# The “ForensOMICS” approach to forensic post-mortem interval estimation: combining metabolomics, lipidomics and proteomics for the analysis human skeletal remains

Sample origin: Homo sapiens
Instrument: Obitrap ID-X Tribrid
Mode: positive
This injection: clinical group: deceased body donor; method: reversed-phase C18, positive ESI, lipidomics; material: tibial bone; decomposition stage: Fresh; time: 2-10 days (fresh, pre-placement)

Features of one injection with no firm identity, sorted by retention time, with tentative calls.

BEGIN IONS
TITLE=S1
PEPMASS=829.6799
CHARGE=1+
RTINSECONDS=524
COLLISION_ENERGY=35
184.0738 999 C5H15NO4P+
606.5574 372 C35H77NO4P+
502.3648 153 C27H53NO5P+
532.4125 128 C29H59NO5P+
558.4263 123 C31H61NO5P+
339.2909 105
340.2943 104
501.3624 103
574.4957 97 C33H69NO4P+
95.0855 93 C7H11+
578.5251 91 C33H73NO4P+
504.3787 82
605.5540 75
503.3760 73
602.5210 70
531.4059 69
794.6525 68
109.1012 65 C8H13+
END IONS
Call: A weak lead: SM 42:2;O3, C47H93N2O7P, [M+H]+. A better scan would help confirm this. Estimated probability 0.68.

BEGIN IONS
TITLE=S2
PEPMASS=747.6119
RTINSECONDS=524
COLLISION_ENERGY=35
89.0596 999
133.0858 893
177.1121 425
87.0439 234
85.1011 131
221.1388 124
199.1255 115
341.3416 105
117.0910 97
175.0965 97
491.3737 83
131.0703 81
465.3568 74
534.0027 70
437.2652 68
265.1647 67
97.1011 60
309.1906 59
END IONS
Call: Small ions: 131.0703 C6H11O3+, 117.0910 C6H13O2+, 97.1011 C7H13+, 89.0596 C4H9O2+, 87.0439 C4H7O2+, 85.1011 C6H13+. Commonly read as 89.0596 (polyethylene glycol unit), though other structures fit. The spectrum may be mixed.

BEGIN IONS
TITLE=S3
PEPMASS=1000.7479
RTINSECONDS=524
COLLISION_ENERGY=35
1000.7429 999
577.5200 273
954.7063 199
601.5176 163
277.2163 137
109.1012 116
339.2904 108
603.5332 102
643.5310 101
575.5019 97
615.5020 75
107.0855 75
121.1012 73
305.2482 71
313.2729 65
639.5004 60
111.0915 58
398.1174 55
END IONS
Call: Precursor loses C2H6O to 954.7063. Small ions: 111.0915 C6H11N2+, 109.1012 C8H13+, 107.0855 C8H11+. The spectrum may be mixed.

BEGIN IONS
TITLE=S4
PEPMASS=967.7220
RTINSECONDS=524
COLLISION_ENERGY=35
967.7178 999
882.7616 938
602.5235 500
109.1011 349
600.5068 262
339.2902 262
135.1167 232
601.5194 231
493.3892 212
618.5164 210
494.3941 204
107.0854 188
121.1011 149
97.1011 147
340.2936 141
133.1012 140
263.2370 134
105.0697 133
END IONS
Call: Small ions: 109.1011 C8H13+, 107.0854 C8H11+, 105.0697 C8H9+, 97.1011 C7H13+. The spectrum may be mixed.

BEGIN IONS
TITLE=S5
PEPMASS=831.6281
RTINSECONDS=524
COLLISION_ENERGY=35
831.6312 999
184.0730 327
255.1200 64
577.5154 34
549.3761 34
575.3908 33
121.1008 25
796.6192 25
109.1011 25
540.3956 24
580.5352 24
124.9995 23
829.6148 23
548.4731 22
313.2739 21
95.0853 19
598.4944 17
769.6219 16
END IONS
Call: Small ions: 109.1011 C8H13+, 95.0853 C7H11+.

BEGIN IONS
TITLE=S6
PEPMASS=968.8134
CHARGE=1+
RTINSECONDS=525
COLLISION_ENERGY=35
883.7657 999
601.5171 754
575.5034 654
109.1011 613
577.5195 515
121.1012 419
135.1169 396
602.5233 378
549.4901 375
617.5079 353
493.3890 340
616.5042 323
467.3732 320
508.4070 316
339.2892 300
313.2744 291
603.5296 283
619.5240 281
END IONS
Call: Small ions: 109.1011 C8H13+.

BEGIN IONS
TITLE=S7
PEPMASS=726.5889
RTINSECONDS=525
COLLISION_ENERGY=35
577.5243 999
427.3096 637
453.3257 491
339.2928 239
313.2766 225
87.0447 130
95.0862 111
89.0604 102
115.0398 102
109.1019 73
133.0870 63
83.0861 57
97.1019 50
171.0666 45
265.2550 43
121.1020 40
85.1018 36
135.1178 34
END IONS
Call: Ion formula C42H80NO8+; adduct and structure open.

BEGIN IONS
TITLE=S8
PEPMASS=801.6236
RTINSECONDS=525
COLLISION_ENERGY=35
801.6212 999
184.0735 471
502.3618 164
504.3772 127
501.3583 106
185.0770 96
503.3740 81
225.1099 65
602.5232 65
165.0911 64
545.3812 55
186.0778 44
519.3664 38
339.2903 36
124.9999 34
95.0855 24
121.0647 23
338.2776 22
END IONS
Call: Tentatively CCCCCC=CCC=CCCCCCCCC(=O)OC(COC(=O)CCCCCCCCCCCCCCCCCCC)COP(=O)(O)OCCN(C)C or a related isomer (C45H86NO8P, [M+H]+). Class: Glycerophospholipids. The selected precursor is its M+1 isotope peak. Estimated probability 0.52. The spectrum may be mixed.

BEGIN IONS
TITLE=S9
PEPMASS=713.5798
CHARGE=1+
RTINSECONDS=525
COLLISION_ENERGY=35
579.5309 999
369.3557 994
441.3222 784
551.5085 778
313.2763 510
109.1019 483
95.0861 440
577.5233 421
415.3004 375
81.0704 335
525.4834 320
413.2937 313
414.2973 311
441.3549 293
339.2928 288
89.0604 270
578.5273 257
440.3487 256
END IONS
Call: Small ions: 95.0861 C7H11+, 81.0704 C6H9+.

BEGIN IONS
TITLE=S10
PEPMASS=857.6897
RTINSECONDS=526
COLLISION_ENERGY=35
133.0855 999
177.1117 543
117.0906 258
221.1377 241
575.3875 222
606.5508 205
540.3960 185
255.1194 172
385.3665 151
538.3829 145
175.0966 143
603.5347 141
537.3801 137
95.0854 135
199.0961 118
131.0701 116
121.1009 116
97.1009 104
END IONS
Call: Small ions: 131.0701 C6H11O3+, 97.1009 C7H13+, 95.0854 C7H11+. The spectrum may be mixed.

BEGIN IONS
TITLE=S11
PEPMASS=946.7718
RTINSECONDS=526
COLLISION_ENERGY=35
615.4992 999 C39H67O5+
277.2164 941 C18H29O2+
629.4786 927 C39H65O6+
617.5149 529 C39H69O5+
613.4834 505 C39H65O5+
601.5197 464 C39H69O4+
293.2113 359 C18H29O3+
603.5361 341 C39H71O4+
631.4940 294 C39H67O6+
95.0854 274 C7H11+
339.2903 228 C21H39O3+
647.4866 193 C39H67O7+
599.5033 191 C39H67O4+
109.1010 182 C8H13+
135.1167 178
611.4683 161
121.1011 160
151.1117 149 C10H15O+
END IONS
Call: Best ion formula, uncertain: C57H104NO9+.

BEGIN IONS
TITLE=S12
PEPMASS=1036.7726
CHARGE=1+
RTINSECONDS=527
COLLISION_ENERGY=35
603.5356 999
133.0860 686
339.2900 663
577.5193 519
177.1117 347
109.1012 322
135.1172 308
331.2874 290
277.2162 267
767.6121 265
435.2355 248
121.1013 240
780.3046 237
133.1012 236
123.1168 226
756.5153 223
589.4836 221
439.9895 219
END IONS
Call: Small ions: 123.1168 C9H15+, 109.1012 C8H13+.

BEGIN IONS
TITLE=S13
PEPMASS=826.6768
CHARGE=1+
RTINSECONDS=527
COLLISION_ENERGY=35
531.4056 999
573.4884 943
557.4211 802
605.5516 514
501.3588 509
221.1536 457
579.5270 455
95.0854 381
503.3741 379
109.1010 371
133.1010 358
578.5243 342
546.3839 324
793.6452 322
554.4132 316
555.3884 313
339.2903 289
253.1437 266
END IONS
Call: Small ions: 109.1010 C8H13+, 95.0854 C7H11+.

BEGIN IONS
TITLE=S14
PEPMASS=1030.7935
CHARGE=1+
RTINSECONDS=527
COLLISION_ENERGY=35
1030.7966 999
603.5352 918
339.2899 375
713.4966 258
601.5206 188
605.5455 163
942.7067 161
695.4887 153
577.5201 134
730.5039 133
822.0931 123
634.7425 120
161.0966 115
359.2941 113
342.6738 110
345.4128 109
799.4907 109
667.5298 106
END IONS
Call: No confident match or formula.

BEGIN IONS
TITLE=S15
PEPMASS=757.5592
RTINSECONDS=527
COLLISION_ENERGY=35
757.5579 999 precursor
475.3028 115 C26H44NaO6+
625.5169 54 C39H70NaO4+
603.5340 42
484.3669 31
580.5276 30
89.0595 26
722.5972 25
133.0856 25
95.0853 25 C7H11+
313.2735 23 C19H37O3+
155.0313 22 C5H8NaO4+
109.1010 21 C8H13+
483.3663 20
314.2767 17
579.5248 17
143.0699 16 C7H11O3+
97.1011 14 C7H13+
END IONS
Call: Best ion formula, uncertain: C44H78NaO8+. The spectrum may be mixed.

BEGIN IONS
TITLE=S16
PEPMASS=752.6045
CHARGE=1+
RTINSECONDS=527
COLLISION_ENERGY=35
453.3224 999 C26H45O6+
603.5360 919 C39H71O4+
339.2902 433 C21H39O3+
265.2529 107 C18H33O+
95.0854 86 C7H11+
87.0440 72 C4H7O2+
115.0389 69 C5H7O3+
121.1011 58
135.1168 58
109.1011 55 C8H13+
97.1011 46 C7H13+
247.2423 45 C18H31+
171.0652 39
149.1325 34
189.0758 29
93.0698 26
123.1167 26
479.3719 26
END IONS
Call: Best ion formula, uncertain: C44H82NO8+.

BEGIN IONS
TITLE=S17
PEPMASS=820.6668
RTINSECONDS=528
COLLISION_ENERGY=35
521.3840 999 C31H53O6+
547.3998 942 C33H55O6+
577.5193 834 C37H69O4+
227.1280 615 C12H19O4+
163.1119 336 C11H15O+
135.1169 198
95.0855 111 C7H11+
145.1012 93 C11H13+
107.0855 72 C8H11+
181.1225 65 C11H17O2+
121.1012 58
93.0699 57 C7H9+
109.1012 47 C8H13+
265.2527 29
119.0856 28
603.5340 23
END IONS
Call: Best ion formula, uncertain: C49H90NO8+.

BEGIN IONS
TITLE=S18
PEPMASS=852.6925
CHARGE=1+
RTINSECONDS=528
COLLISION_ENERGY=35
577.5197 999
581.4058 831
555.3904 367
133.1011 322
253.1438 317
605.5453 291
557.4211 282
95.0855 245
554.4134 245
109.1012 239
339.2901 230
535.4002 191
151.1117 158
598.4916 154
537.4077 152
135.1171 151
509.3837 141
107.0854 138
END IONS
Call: Small ions: 151.1117 C10H15O+, 109.1012 C8H13+, 107.0854 C8H11+, 95.0855 C7H11+.

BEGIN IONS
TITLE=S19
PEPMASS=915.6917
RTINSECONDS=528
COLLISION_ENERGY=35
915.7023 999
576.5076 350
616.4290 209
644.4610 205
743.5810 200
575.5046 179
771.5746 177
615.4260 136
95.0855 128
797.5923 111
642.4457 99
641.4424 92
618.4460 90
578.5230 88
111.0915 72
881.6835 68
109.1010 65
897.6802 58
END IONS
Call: Precursor loses H2O to 897.6802. Small ions: 111.0915 C6H11N2+, 109.1010 C8H13+, 95.0855 C7H11+.

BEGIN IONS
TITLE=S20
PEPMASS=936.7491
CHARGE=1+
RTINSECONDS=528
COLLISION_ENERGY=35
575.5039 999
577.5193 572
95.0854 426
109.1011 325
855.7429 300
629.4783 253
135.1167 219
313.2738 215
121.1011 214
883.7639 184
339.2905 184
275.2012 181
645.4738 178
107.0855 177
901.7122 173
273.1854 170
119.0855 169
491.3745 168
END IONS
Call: Precursor loses H2O + NH3 to 901.7122. Small ions: 119.0855 C9H11+, 109.1011 C8H13+, 107.0855 C8H11+, 95.0854 C7H11+.

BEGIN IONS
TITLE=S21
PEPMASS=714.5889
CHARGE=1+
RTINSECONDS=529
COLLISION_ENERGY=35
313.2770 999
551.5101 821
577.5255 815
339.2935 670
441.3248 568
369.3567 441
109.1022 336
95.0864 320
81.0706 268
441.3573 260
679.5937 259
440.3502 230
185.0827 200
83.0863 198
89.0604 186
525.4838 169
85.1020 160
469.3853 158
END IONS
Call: Best ion formula, uncertain: C41H80NO8+.

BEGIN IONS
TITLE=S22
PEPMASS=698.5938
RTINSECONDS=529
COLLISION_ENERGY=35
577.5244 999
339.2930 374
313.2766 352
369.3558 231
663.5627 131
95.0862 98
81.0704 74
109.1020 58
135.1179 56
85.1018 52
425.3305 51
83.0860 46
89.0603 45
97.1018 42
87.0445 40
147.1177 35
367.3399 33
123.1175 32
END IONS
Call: Best ion formula, uncertain: C41H80NO7+.

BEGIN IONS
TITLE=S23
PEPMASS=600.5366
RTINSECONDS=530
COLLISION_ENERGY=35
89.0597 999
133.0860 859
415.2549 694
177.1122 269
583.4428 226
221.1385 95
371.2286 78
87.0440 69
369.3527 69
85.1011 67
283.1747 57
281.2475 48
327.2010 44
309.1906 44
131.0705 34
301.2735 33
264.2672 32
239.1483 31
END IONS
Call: Small ions: 89.0597 C4H9O2+, 87.0440 C4H7O2+, 85.1011 C6H13+. Commonly read as 89.0597 (polyethylene glycol unit), though other structures fit.

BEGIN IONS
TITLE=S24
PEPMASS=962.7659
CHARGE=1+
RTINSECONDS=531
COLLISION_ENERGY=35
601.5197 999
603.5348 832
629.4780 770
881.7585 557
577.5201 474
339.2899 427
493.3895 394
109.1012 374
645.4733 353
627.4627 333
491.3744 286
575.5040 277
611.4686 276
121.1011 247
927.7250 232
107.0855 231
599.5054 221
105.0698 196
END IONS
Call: Precursor loses H2O + NH3 to 927.7250. Small ions: 109.1012 C8H13+, 107.0855 C8H11+, 105.0698 C8H9+.

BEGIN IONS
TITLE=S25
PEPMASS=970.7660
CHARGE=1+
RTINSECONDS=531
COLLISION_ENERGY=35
264.2687 999 C18H34N+
630.6198 472 C42H80NO2+
954.7281 205
601.5200 200 C39H69O4+
252.2687 118 C17H34N+
612.6094 100 C42H78NO+
842.6201 99
856.6334 87
884.6669 82
657.5097 79 C41H69O6+
655.4944 77
282.2794 77 C18H36NO+
575.5037 76 C37H67O4+
645.4722 67
643.5281 56
712.4855 56
637.4853 55
577.5198 54 C37H69O4+
END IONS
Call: Best ion formula, uncertain: C57H105NNaO9+. Another ion of the same compound would help confirm this. Estimated probability 0.67.
